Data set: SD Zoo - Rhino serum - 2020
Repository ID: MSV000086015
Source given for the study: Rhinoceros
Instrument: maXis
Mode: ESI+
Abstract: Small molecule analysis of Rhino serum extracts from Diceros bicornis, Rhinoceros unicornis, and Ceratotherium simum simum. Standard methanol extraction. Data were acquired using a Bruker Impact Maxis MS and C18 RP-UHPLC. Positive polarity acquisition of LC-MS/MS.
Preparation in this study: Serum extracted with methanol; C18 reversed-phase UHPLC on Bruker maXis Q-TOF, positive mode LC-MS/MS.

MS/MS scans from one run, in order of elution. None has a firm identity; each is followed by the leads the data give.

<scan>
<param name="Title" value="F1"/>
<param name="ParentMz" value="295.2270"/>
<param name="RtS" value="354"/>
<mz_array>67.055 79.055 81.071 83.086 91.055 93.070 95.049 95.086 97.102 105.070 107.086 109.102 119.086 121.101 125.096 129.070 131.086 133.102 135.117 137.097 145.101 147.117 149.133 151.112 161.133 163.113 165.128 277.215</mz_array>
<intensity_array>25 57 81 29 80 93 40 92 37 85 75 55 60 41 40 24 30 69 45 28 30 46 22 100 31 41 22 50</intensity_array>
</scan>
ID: A weak lead: FA 18:3;O, C18H30O3, [M+H]+.
Peak assignments: 165.128 C11H17O+ (C7H14O2 lost); 163.113 C11H15O+ (C7H16O2 lost); 161.133 C12H17+ (C6H14O3 lost); 151.112 C10H15O+ (C8H16O2 lost); 149.133 C11H17+ (C7H14O3 lost); 147.117 C11H15+ (C7H16O3 lost); 145.101 C11H13+ (C7H18O3 lost); 137.097 C9H13O+ (C9H18O2 lost); 135.117 C10H15+ (C8H16O3 lost); 133.102 C10H13+ (C8H18O3 lost); 131.086 C10H11+ (C8H20O3 lost); 129.070 C10H9+ (C8H22O3 lost); 125.096 C8H13O+ (C10H18O2 lost); 121.101 C9H13+ (C9H18O3 lost); 119.086 C9H11+ (C9H20O3 lost); 109.102 C8H13+ (C10H18O3 lost); 107.086 C8H11+ (C10H20O3 lost); 105.070 C8H9+ (C10H22O3 lost); 97.102 C7H13+ (C11H18O3 lost); 95.086 C7H11+; 95.049 C6H7O+; 93.070 C7H9+; 91.055 C7H7+; 83.086 C6H11+; 81.071 C6H9+; 79.055 C6H7+; 67.055 C5H7+

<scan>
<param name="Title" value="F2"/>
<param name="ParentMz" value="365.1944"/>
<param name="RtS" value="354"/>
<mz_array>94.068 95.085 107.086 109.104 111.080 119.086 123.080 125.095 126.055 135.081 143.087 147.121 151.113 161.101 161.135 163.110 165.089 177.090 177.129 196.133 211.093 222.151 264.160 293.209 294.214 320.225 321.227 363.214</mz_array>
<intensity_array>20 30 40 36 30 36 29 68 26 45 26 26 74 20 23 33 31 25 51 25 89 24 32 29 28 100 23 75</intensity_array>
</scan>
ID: Fragments with one fitting formula: 135.081 C9H11O+, 126.055 C6H8NO2+, 119.086 C9H11+, 111.080 C7H11O+, 107.086 C8H11+. No confident formula. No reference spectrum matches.

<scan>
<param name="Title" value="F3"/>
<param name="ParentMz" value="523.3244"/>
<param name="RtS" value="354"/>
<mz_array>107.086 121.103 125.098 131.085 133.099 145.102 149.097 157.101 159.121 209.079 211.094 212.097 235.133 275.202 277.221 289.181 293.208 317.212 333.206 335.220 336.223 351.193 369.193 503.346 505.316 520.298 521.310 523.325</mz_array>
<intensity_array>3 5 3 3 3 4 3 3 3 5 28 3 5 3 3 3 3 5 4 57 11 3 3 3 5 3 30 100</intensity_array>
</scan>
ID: Likely formula C27H48O8 ([M+Na]+, ion C27H48NaO8+).
Peak assignments: 523.325 C27H48NaO8+ (precursor); 505.316 C27H46NaO7+ (H2O lost); 335.220 C18H32NaO4+ (C9H16O4 lost); 333.206 C18H30NaO4+ (C9H18O4 lost); 275.202 C18H27O2+; 235.133 C14H19O3+; 211.094 C9H16NaO4+; 209.079 C9H14NaO4+; 157.101 C12H13+; 149.097 C10H13O+; 145.102 C11H13+; 131.085 C10H11+; 107.086 C8H11+

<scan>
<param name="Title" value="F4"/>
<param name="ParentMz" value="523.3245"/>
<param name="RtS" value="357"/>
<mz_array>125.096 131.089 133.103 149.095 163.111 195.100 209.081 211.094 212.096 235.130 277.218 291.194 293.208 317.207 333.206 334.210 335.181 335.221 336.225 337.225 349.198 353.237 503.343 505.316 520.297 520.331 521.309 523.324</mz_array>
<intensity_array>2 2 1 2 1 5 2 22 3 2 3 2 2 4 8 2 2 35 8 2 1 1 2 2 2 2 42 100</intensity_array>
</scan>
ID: Likely formula C27H48O8 ([M+Na]+, ion C27H48NaO8+).

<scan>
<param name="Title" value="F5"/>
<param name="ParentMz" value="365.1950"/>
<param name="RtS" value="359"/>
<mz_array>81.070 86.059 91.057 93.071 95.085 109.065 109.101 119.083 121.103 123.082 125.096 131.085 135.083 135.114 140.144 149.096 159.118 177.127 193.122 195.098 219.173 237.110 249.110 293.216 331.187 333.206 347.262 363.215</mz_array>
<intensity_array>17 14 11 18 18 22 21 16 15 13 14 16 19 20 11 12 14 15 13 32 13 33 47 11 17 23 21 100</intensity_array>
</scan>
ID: Fragments with one fitting formula: 159.118 C12H15+, 149.096 C10H13O+, 125.096 C8H13O+, 109.065 C7H9O+, 81.070 C6H9+. No confident formula. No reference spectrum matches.

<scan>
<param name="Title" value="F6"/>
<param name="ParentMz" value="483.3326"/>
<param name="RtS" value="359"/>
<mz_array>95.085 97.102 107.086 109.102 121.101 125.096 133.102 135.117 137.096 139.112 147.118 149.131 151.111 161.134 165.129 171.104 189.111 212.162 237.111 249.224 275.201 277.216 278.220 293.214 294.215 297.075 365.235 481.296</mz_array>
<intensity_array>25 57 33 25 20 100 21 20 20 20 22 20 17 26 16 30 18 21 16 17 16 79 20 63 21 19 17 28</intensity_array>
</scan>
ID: Fragments with one fitting formula: 139.112 C9H15O+, 135.117 C10H15+, 125.096 C8H13O+, 121.101 C9H13+, 109.102 C8H13+, 107.086 C8H11+. No confident formula. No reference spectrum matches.

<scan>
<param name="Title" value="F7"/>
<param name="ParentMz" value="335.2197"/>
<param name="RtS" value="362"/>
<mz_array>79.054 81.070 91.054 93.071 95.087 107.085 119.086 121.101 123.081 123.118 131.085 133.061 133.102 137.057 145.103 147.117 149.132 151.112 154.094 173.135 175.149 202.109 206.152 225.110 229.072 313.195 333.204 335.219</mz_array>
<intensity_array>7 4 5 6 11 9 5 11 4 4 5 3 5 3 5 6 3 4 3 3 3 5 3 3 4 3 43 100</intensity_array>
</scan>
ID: Ion formula probably C18H32NaO4+. A better scan would help confirm this.
Peak assignments: 335.219 C18H32NaO4+ (precursor); 225.110 C10H18NaO4+ (C8H14 lost); 175.149 C13H19+ (C5H13NaO4 lost); 151.112 C10H15O+ (C8H17NaO3 lost); 149.132 C11H17+ (C7H15NaO4 lost); 147.117 C11H15+ (C7H17NaO4 lost); 137.057 C6H10NaO2+ (C12H22O2 lost); 133.102 C10H13+; 131.085 C10H11+; 123.081 C8H11O+; 121.101 C9H13+; 119.086 C9H11+; 107.085 C8H11+; 95.087 C7H11+; 91.054 C7H7+; 81.070 C6H9+; 79.054 C6H7+

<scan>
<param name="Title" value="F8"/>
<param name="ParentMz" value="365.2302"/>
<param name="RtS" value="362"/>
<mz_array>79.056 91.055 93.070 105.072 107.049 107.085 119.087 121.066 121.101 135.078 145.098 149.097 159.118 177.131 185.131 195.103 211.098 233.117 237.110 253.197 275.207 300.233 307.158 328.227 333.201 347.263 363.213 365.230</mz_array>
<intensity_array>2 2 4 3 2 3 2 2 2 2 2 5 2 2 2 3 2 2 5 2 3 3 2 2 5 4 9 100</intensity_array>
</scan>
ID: Fragments with one fitting formula: 149.097 C10H13O+, 145.098 C6H13N2O2+, 107.049 C7H7O+, 93.070 C7H9+. No confident formula. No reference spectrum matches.

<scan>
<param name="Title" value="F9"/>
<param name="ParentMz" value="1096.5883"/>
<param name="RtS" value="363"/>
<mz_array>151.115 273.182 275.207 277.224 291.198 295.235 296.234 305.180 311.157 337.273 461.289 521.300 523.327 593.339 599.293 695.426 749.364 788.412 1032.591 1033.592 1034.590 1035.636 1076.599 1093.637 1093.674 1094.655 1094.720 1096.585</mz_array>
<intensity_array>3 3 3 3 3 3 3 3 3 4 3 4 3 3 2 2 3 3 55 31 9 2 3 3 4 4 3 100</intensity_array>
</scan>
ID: Ion formula probably C56H83N9NaO10S+.
Peak assignments: 1096.585 C56H83N9NaO10S+ (precursor); 1034.590 C55H81N9NaO7S+ (CH2O3 lost); 1032.591 C55H79N9NaO9+ (CH4OS lost); 277.224 C12H29N4O3+; 273.182 C13H25N2O4+

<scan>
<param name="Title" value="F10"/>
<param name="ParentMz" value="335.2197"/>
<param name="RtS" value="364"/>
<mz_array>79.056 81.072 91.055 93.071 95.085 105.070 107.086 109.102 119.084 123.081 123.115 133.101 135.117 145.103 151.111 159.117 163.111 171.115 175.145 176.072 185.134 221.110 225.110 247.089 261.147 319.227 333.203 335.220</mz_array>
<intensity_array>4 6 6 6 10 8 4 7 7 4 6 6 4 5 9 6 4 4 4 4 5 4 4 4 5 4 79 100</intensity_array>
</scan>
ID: Ion formula probably C18H32NaO4+.

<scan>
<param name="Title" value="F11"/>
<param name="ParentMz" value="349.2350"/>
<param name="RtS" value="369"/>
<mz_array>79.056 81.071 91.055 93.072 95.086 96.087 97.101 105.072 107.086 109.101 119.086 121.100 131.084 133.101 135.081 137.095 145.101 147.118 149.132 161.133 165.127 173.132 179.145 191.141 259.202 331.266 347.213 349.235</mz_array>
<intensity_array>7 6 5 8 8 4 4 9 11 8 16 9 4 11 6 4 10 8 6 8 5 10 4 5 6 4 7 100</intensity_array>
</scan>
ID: Fragments with one fitting formula: 133.101 C10H13+, 119.086 C9H11+, 109.101 C8H13+, 107.086 C8H11+, 97.101 C7H13+, 81.071 C6H9+. No confident formula. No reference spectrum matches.

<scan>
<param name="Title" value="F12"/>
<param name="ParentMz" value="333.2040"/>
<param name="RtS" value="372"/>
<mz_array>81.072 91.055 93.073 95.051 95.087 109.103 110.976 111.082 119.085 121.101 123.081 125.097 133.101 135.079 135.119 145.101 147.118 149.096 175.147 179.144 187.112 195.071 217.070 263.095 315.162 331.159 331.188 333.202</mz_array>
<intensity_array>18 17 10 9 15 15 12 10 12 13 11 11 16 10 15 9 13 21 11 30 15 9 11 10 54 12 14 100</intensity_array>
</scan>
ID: Fragments with one fitting formula: 149.096 C10H13O+, 119.085 C9H11+. No confident formula. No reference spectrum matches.

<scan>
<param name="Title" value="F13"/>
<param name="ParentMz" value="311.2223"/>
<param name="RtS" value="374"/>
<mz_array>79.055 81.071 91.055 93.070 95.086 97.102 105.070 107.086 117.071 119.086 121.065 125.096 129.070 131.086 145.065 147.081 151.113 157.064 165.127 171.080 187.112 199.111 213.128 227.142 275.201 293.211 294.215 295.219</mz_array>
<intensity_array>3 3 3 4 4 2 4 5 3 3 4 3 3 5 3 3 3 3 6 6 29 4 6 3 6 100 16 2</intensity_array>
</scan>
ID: Likely formula C18H30O4 ([M+H]+, ion C18H31O4+).
Peak assignments: 293.211 C18H29O3+ (H2O lost); 275.201 C18H27O2+ (2 H2O lost); 213.128 C15H17O+ (C3H14O3 lost); 171.080 C12H11O+ (C6H20O3 lost); 165.127 C11H17O+ (C7H14O3 lost); 131.086 C10H11+ (C8H20O4 lost); 121.065 C8H9O+ (C10H22O3 lost); 107.086 C8H11+; 95.086 C7H11+; 93.070 C7H9+

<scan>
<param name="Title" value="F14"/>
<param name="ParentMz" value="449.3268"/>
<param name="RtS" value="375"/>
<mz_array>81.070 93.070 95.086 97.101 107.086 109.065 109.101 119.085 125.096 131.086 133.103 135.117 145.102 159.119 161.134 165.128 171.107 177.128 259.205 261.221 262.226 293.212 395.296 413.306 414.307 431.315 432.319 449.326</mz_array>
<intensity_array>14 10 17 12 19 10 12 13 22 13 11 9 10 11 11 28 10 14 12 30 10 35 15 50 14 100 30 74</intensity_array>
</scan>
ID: The ion is C27H45O5+.
Peak assignments: 449.326 C27H45O5+ (precursor); 413.306 C27H41O3+ (2 H2O lost); 395.296 C27H39O2+ (3 H2O lost); 293.212 C18H29O3+ (C9H16O2 lost); 259.205 C18H27O+ (C9H18O4 lost); 177.128 C12H17O+; 165.128 C11H17O+; 161.134 C12H17+; 145.102 C11H13+; 135.117 C10H15+; 131.086 C10H11+; 125.096 C8H13O+; 119.085 C9H11+; 109.101 C8H13+; 109.065 C7H9O+; 107.086 C8H11+; 97.101 C7H13+; 95.086 C7H11+; 93.070 C7H9+; 81.070 C6H9+

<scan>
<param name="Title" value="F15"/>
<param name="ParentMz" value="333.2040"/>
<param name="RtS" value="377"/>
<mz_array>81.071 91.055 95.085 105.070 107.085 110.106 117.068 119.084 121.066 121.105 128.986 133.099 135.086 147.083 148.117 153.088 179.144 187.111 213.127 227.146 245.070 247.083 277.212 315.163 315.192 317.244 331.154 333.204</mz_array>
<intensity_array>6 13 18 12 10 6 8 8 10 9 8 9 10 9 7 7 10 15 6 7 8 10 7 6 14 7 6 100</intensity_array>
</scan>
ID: Ion formula probably C18H30NaO4+.

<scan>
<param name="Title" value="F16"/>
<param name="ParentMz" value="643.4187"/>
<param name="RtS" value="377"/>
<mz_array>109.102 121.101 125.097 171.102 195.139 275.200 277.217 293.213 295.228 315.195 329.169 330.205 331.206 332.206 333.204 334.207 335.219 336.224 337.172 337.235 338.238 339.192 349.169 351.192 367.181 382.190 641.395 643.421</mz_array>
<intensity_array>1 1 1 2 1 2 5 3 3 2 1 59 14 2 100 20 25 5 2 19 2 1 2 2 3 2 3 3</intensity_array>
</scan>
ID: Ion formula probably C36H60NaO8+.
Peak assignments: 643.421 C36H60NaO8+ (precursor); 337.235 C18H34NaO4+; 333.204 C18H30NaO4+; 277.217 C18H29O2+

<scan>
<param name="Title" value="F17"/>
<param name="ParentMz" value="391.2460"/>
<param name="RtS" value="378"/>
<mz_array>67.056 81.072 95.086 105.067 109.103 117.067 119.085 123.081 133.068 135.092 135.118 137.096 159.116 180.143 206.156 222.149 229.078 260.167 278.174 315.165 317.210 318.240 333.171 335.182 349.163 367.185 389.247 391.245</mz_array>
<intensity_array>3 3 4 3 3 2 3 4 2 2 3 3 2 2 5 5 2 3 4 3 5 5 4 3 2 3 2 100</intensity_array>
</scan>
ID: Ion formula probably C21H36NaO5+. A better scan would help confirm this.

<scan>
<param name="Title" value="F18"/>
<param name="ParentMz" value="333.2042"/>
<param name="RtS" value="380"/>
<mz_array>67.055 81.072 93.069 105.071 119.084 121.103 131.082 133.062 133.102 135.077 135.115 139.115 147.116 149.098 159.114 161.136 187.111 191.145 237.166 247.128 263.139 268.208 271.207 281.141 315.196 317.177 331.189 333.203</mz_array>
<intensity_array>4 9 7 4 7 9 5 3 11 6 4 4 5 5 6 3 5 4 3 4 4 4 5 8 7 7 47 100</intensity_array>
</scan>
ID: Ion formula probably C18H30NaO4+. Another ion of the same compound would help confirm this.

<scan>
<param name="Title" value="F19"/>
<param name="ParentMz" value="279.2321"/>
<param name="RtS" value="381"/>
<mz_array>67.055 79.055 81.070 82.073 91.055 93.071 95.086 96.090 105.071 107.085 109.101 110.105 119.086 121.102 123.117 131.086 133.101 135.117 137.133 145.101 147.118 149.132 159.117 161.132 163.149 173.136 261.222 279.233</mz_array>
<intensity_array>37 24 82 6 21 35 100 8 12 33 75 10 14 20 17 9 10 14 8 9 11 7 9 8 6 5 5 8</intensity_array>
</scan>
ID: Likely the lipid FA 18:3 (C18H30O2, [M+H]+).
Peak assignments: 279.233 C18H31O2+ (precursor); 261.222 C18H29O+ (H2O lost); 163.149 C12H19+ (C6H12O2 lost); 161.132 C12H17+ (C6H14O2 lost); 149.132 C11H17+ (C7H14O2 lost); 147.118 C11H15+ (C7H16O2 lost); 145.101 C11H13+ (C7H18O2 lost); 137.133 C10H17+ (C8H14O2 lost); 135.117 C10H15+ (C8H16O2 lost); 133.101 C10H13+ (C8H18O2 lost); 131.086 C10H11+ (C8H20O2 lost); 123.117 C9H15+ (C9H16O2 lost); 121.102 C9H13+ (C9H18O2 lost); 119.086 C9H11+ (C9H20O2 lost); 109.101 C8H13+ (C10H18O2 lost); 107.085 C8H11+ (C10H20O2 lost); 105.071 C8H9+ (C10H22O2 lost); 95.086 C7H11+ (C11H20O2 lost); 93.071 C7H9+ (C11H22O2 lost); 91.055 C7H7+ (C11H24O2 lost); 81.070 C6H9+ (C12H22O2 lost); 79.055 C6H7+; 67.055 C5H7+
